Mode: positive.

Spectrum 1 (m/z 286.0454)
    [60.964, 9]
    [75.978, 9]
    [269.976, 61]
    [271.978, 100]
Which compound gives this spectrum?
Reads as inorganic or metal-containing ion. A better scan would help confirm this. Confidence 0.78. RT 0.1 min.

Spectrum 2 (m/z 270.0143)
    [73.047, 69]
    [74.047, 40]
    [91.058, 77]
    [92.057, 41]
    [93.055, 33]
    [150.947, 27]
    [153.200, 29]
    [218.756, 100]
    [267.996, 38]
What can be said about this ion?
Reads as siloxane background ion. A better scan would help confirm this. Confidence 0.93. RT 0.1 min.

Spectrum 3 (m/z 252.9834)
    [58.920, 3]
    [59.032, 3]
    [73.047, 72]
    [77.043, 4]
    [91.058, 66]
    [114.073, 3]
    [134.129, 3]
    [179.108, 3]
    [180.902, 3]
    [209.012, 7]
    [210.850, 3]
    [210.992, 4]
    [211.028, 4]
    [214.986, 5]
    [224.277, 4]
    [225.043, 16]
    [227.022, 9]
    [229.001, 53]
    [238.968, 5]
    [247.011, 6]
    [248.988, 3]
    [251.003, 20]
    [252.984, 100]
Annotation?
Reads as metal adduct ion. Confidence 0.91. RT 0.2 min.

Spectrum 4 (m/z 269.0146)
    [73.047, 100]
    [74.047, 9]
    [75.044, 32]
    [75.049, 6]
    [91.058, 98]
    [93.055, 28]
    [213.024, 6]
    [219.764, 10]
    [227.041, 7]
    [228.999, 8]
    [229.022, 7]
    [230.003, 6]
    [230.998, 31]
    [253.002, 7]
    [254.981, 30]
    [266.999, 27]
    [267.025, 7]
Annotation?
Not annotated. RT 0.2 min.

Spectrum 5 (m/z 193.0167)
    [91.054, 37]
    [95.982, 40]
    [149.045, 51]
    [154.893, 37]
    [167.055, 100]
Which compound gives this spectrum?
Reads as siloxane background ion. A better scan would help confirm this. Confidence 0.93. RT 0.2 min.

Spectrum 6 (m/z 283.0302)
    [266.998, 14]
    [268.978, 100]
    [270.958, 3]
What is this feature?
Reads as inorganic or metal-containing ion. Confidence 0.80. RT 0.2 min.

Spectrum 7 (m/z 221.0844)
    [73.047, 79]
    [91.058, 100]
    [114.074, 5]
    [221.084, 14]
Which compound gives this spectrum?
Reads as metal adduct ion. Confidence 0.97. RT 0.2 min.

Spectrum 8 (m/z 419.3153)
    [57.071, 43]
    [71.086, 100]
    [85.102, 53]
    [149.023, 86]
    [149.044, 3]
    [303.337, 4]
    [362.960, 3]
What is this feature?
C26H43O4+; most likely C26H42O4 as [M+H]+. No structure assigned. Confidence 0.97. RT 0.2 min.
Annotated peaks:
- 149.023 C8H5O3+
- 85.102 C6H13+
- 71.086 C5H11+
- 57.071 C4H9+
Chance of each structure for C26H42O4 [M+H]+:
- 0.30 Diisononyl phthalate, CC(C)CCCCCCOC(=O)c1ccccc1C(=O)OCCCCCCC(C)C
- 0.05 Bis(3,5,5-trimethylhexyl) phthalate, CC(CCOC(=O)c1ccccc1C(=O)OCCC(C)CC(C)(C)C)CC(C)(C)C
- 0.03 bis(2,4-dimethylheptyl) benzene-1,2-dicarboxylate, CCCC(C)CC(C)COC(=O)c1ccccc1C(=O)OCC(C)CC(C)CCC
- 0.62 something else

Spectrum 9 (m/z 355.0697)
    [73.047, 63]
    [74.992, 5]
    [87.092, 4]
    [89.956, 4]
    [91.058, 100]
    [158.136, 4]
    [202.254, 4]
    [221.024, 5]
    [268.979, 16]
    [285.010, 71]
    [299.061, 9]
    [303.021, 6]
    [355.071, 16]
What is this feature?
Reads as siloxane background ion. Confidence 0.95. RT 0.3 min.

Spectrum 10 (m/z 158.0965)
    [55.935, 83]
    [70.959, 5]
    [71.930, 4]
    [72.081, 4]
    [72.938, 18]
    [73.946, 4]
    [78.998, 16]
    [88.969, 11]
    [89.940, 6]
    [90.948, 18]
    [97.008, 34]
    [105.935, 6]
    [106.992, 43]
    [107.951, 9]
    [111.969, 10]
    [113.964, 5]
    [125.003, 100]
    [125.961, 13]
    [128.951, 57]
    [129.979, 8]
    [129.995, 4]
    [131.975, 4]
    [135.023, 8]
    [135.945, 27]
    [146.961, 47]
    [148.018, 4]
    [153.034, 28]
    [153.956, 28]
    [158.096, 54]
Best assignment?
Ion formula probably C11H12N+. Possibly formed in the source. Some main peaks are unassigned, so the spectrum may be mixed. RT 0.3 min.

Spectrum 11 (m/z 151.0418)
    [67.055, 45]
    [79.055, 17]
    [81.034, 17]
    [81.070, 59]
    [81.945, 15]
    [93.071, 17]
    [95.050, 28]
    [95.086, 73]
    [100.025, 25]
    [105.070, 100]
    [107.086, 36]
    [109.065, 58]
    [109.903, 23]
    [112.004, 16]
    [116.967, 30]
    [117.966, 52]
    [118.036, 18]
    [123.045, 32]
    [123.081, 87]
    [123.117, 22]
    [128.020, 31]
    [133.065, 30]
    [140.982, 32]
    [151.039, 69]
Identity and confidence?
No confident match or formula. RT 0.3 min.

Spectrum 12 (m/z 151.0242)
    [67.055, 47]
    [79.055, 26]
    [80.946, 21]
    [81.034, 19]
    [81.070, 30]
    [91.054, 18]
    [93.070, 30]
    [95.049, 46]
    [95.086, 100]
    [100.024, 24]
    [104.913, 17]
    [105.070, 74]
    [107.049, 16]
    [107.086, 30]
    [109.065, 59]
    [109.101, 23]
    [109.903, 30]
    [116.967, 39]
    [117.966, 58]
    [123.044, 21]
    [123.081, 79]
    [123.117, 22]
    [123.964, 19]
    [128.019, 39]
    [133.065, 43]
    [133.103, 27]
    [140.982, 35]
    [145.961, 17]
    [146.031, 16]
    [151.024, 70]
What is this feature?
By mass alone: 81.034 C5H5O+. RT 0.3 min.

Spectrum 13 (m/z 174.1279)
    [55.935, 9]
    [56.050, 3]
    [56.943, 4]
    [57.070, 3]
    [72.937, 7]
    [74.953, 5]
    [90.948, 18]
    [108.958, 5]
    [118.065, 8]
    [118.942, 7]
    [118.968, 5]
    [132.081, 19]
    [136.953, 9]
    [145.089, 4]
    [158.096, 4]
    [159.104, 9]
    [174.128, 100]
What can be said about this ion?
C12H16N+; most likely C12H15N as [M+H]+. No structure assigned. RT 0.3 min.

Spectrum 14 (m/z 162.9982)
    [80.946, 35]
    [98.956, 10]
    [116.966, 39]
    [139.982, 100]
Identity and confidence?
Reads as inorganic or metal-containing ion. Confidence 0.80. RT 0.3 min.

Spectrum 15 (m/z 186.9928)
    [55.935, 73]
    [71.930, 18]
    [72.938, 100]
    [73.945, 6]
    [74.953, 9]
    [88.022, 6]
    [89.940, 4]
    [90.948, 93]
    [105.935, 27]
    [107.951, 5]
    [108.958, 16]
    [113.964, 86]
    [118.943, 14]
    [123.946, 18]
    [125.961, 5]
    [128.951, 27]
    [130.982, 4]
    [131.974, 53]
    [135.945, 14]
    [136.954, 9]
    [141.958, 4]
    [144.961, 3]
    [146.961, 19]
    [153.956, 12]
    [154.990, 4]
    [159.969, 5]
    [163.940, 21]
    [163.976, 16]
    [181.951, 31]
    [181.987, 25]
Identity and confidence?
Reads as inorganic or metal-containing ion. Confidence 0.80. RT 0.3 min.

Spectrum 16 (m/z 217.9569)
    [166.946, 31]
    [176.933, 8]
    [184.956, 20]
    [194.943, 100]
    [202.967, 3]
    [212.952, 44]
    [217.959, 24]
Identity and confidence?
Reads as inorganic or metal-containing ion. Confidence 0.80. RT 0.3 min.

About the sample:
Source given for the study: environmental samples
Acquired on: Q Exactive HF
Study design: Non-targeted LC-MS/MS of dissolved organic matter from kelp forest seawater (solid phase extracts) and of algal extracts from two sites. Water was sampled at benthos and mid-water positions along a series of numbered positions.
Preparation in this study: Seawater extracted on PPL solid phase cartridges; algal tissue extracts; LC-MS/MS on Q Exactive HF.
Material: algal tissue extract
Setting: kelp forest site 1
Title: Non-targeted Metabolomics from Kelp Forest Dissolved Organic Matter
